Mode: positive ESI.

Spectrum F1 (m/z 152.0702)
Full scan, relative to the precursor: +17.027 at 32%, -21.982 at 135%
152.071:100[precursor] 110.035:3 107.049:3[C7H7O+] 107.073:3[C7H9N+•] 134.060:3[C8H8NO+] 111.044:2[C6H7O2+] 80.050:2[C5H6N+] 125.060:2[C7H9O2+] 124.076:2[C7H10NO+] 59.074:2 97.065:2[C6H9O+] 110.060:2[C6H8NO+] 135.117:2 106.066:1[C7H8N+] 93.070:1[C7H9+] 95.086:1 135.044:1[C8H7O2+] 109.065:1[C7H9O+] 107.085:1 109.101:1 108.045:1[C6H6NO+] 135.055:1 96.081:1[C6H10N+] 79.055:1[C6H7+] 69.034:1[C4H5O+] 128.045:1 81.070:1[C6H9+] 125.071:1
Best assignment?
The ion is C8H10NO2+. RT = 1.6 min Energy setting: 30.

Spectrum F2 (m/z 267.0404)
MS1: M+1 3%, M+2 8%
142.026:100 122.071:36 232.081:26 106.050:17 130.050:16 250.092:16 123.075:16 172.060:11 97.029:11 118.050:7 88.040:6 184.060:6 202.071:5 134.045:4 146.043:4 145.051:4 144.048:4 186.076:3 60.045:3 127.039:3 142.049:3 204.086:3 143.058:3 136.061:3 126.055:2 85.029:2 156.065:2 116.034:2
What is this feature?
Fragments with one fitting formula: 130.050 C5H8NO3+, 122.071 C6H8N3+, 118.050 C4H8NO3+, 106.050 C3H8NO3+, 97.029 C5H5O2+, 88.040 C3H6NO2+. RT = 1.4 min Energy setting: 30.

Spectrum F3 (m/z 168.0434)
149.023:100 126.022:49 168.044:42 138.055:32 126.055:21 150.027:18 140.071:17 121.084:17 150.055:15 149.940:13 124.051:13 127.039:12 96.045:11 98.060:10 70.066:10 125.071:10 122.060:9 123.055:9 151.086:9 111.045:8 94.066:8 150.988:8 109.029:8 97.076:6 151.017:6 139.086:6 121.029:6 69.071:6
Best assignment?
Best ion formula, uncertain: C3H10N3O3S+. The call may need more than this one scan. The spectrum may be mixed. RT = 1.6 min Energy setting: 30.

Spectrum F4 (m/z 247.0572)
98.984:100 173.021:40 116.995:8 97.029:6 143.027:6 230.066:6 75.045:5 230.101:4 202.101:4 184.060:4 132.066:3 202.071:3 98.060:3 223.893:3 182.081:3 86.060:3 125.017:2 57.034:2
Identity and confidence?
Tentative formulas, best first: C6H16O8P+ (41% of fragment height). The first would be C6H15O8P as [M+H]+. Under C6H16O8P+: fragments: 173.021 C3H10O6P+, 98.984 H4O4P+, 97.029 C5H5O2+, 75.045 C3H7O2+. RT = 1.6 min Energy setting: 30.

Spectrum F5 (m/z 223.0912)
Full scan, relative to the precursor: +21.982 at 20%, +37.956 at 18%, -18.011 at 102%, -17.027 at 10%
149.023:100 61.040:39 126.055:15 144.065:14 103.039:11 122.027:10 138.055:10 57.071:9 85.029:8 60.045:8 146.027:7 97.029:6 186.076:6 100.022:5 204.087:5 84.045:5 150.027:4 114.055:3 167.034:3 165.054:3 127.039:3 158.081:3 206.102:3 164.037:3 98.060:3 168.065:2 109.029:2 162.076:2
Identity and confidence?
Best ion formula, uncertain: C7H15N2O6+. The call may need more than this one scan. Some main peaks are unassigned, so the spectrum may be mixed. RT = 1.6 min Energy setting: 30.

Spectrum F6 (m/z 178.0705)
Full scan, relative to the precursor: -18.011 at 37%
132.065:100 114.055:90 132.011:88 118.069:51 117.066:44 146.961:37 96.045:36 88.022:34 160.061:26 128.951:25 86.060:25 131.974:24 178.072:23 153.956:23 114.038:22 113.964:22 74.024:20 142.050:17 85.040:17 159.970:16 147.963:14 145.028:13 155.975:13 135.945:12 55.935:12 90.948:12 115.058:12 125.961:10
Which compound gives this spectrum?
Likely formula C6H11NO5 ([M+H]+, ion C6H12NO5+). RT = 1.7 min Energy setting: 30.

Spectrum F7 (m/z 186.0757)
60.081:100 138.055:70[C7H8NO2+] 81.034:68[C5H5O+] 127.039:67[C6H7O3+] 144.065:53[C6H10NO3+] 58.066:52[C3H8N+] 126.055:51[C6H8NO2+] 113.000:42 186.076:37[precursor] 59.074:35 98.984:28 140.070:27[C7H10NO2+] 140.995:25 181.951:20 98.060:20[C5H8NO+] 84.081:18[C5H10N+] 88.022:18 168.065:17[C8H10NO3+] 84.045:15[C4H6NO+] 99.044:14[C5H7O2+] 85.029:13[C4H5O2+] 97.029:12[C5H5O2+] 123.945:12 96.045:11[C5H6NO+] 55.935:10 114.055:10[C5H8NO2+] 70.066:9[C4H8N+] 163.940:9
Best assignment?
The ion is C8H12NO4+. May be an in-source fragment. The spectrum may be mixed. RT = 1.7 min Energy setting: 30.

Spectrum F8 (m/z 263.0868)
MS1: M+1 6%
134.045:100[C4H8NO4+] 88.040:50[C3H6NO2+] 130.050:48[C5H8NO3+] 84.045:44[C4H6NO+] 116.034:36[C4H6NO3+] 200.055:21[C8H10NO5+] 120.102:14 148.060:13[C5H10NO4+] 74.024:13[C2H4NO2+] 69.034:11[C4H5O+] 97.029:10[C5H5O2+] 132.011:10 102.055:10[C4H8NO2+] 98.984:8 246.038:8 98.060:8[C5H8NO+] 246.065:7 218.102:7 185.056:6[C7H9N2O4+] 228.051:6[C9H10NO6+] 182.045:6[C8H8NO4+] 246.098:5 129.055:5[C6H9O3+] 144.066:5[C6H10NO3+] 245.080:4 200.038:4 74.061:4 86.061:4
Best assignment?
[M+H]+ of C9H14N2O7; best candidate, uncertain: Glutamylaspartate, NC(CCC(=O)NC(CC(=O)O)C(=O)O)C(=O)O. Class: Carboxylic acids and derivatives. RT = 1.7 min Energy setting: 30.
Possible structures for C9H14N2O7 [M+H]+ (probability): 64% Glutamylaspartate, NC(CCC(=O)NC(CC(=O)O)C(=O)O)C(=O)O | 36% other

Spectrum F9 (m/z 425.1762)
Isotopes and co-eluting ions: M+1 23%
116.071:100[C5H10NO2+] 70.066:15[C4H8N+] 274.092:14[C11H16NO7+] 122.071:8 348.129:6[C14H22NO9+] 167.033:6[C8H7O4+] 117.074:4 197.044:4[C9H9O5+] 126.055:3 232.082:3 292.103:3 366.139:3
Annotation?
Best ion formula, uncertain: C16H29N2O11+. RT = 1.6 min Energy setting: 30.

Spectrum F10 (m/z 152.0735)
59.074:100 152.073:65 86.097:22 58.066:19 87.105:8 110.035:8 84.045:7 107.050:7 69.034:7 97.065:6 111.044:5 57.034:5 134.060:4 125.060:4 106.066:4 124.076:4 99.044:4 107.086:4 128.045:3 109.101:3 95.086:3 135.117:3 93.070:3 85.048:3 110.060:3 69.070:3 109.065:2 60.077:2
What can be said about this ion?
Fragments with one fitting formula: 86.097 C5H12N+. Often a marker: 86.097 (leucine or isoleucine immonium); isomers are possible. RT = 1.5 min Energy setting: 30.

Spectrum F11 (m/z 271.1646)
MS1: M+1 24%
134.117:100[C6H16NO2+] 94.065:14[C6H8N+] 102.091:9[C5H12NO+] 138.022:5 70.066:3 97.029:3 175.119:3 135.121:3 215.106:2 125.023:2 84.081:2 69.071:2 130.086:2 155.081:2
Annotation?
Best ion formula, uncertain: C13H23N2O4+. RT = 1.7 min Energy setting: 30.

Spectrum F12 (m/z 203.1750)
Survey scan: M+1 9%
102.092:100[C5H12NO+] 103.095:4
Identity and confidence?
The ion is C10H23N2O2+. RT = 1.4 min Energy setting: 30.

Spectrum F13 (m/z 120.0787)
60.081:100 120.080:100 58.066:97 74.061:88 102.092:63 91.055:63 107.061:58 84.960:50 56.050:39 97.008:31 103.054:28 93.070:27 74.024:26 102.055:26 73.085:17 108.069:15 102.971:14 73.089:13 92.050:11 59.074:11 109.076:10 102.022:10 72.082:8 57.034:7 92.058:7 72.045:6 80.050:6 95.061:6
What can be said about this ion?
Fragments with one fitting formula: 74.061 C3H8NO+, 74.024 C2H4NO2+, 72.045 C3H6NO+. The spectrum may be mixed. RT = 1.3 min Energy setting: 30.

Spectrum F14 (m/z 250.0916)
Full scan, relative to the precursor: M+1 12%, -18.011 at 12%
126.022:100 232.081:56[C9H14NO6+] 130.050:55[C5H8NO3+] 97.029:36[C5H5O2+] 106.050:30[C3H8NO3+] 184.060:26[C8H10NO4+] 250.092:23[precursor] 118.050:23[C4H8NO3+] 172.060:22[C7H10NO4+] 88.040:16[C3H6NO2+] 84.045:15[C4H6NO+] 127.039:13[C6H7O3+] 143.058:12 204.086:11[C8H14NO5+] 202.071:10[C8H12NO5+] 103.039:10[C4H7O3+] 126.055:10[C6H8NO2+] 186.075:9[C8H12NO4+] 142.050:9[C6H8NO3+] 138.055:8[C7H8NO2+] 60.045:7[C2H6NO+] 214.071:6[C9H12NO5+] 168.066:6[C8H10NO3+] 102.055:6[C4H8NO2+] 233.084:5 72.045:5[C3H6NO+] 156.065:5[C7H10NO3+] 85.029:5[C4H5O2+]
Which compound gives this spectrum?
The ion is C9H16NO7+. RT = 1.5 min Energy setting: 30.
Possible structures for C9H17NO8 [M+H-H2O]+ (probability): 6% N-(1-Deoxy-1-fructosyl)serine, O=C(O)C(CO)NCC1(O)OC(CO)C(O)C1O | 5% O=C(O)C(CO)NCC(=O)C(O)C(O)C(O)CO | 5% O=C(O)C(CO)NCC1(O)OCC(O)C(O)C1O | 3% O=CC(NC(CO)C(=O)O)C(O)C(O)C(O)CO (in silico) | 81% other

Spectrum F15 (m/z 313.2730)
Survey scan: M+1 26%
71.086:100[C5H11+] 57.071:96[C4H9+] 313.273:82[precursor] 85.102:59[C6H13+] 95.086:39[C7H11+] 57.034:33[C3H5O+] 83.086:30[C6H11+] 109.102:28[C8H13+] 69.071:28[C5H9+] 148.007:27 285.895:26 192.033:24 81.071:21[C6H9+] 74.007:14 111.117:11[C8H15+] 67.055:9[C5H7+] 267.884:9 97.102:8[C7H13+] 84.081:8 257.250:8 123.118:7[C9H15+] 85.029:7[C4H5O2+] 126.099:7 225.044:7 191.998:6 120.012:6 55.055:6[C4H7+] 92.998:5
What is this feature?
Probably MG 16:0, C19H38O4, as [M+H-H2O]+. RT = 1.7 min Energy setting: 30.

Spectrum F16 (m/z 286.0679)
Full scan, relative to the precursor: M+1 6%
62.061:100[C2H8NO+] 183.029:71[C8H7O5+] 142.026:39[C4H9KNO2+] 124.016:6[C4H7KNO+] 225.016:5[C8H10KO5+] 110.071:5 110.060:5[C6H8NO+] 211.169:4 156.077:4 127.039:4 166.027:4 131.049:3 82.066:3 84.081:3 176.814:3 229.085:3 69.878:2
Identity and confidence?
Best ion formula, uncertain: C10H17KNO6+. This ion alone may not settle the call. RT = 1.3 min Energy setting: 30.

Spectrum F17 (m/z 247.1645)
84.081:100[C5H10N+] 102.092:92[C5H12NO+] 219.043:76 101.108:66[C5H13N2+] 247.164:60[precursor] 158.026:28 104.107:26[C5H14NO+] 188.091:22[C8H14NO4+] 60.081:18[C3H10N+] 129.102:18[C6H13N2O+] 229.155:14[C11H21N2O3+] 130.087:13[C6H12NO2+] 70.066:12[C4H8N+] 176.037:12 90.948:11 147.113:11[C6H15N2O2+] 170.081:11[C8H12NO3+] 191.071:11 110.071:10 101.964:10 143.974:9 82.066:9[C5H8N+] 131.974:9 72.081:5[C4H10N+] 156.077:5 224.927:5 115.980:5 119.974:5
Which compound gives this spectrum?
Best ion formula, uncertain: C11H23N2O4+. Class: Carboxylic acids and derivatives. RT = 1.3 min Energy setting: 30.
Possible structures for C11H22N2O4 [M+H]+ (probability): 10% Boc-Lys-OH, CC(C)(C)OC(=O)NC(CCCCN)C(=O)O | 4% H-Lys(Boc)-OH, CC(C)(C)OC(=O)NCCCCC(N)C(=O)O | 86% other

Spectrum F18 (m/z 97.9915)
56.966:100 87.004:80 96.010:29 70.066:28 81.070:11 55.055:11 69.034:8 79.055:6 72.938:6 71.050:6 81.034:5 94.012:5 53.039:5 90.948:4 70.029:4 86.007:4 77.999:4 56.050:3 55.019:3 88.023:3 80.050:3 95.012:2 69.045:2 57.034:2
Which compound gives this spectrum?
Reads as magnesium adduct ion (MgC2H4NS+). The spectrum may be mixed. RT = 1.2 min Energy setting: 30.

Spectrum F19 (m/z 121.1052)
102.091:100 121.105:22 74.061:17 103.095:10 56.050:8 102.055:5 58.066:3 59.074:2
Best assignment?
The ion is C5H14NO2+. What was isolated is the M+1 isotope of that ion. The spectrum may be mixed. RT = 1.6 min Energy setting: 30.

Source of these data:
Organism or sample type: Mus musculus
MS platform: Thermo Q Exactive Orbitrap
Study design: Mice underwent unilateral renal ischemia-reperfusion (UIR) or sham surgery, then received FG4592 or vehicle daily for 18 days. Kidney metabolomes at day 21 were compared to study the AKI to CKD transition and the effect of FG4592.
Run details: method: positive mode; strain: C57BL/6; material: kidney; treatment: unilateral ischemia-reperfusion (UIR); time: day 21 after surgery
Title: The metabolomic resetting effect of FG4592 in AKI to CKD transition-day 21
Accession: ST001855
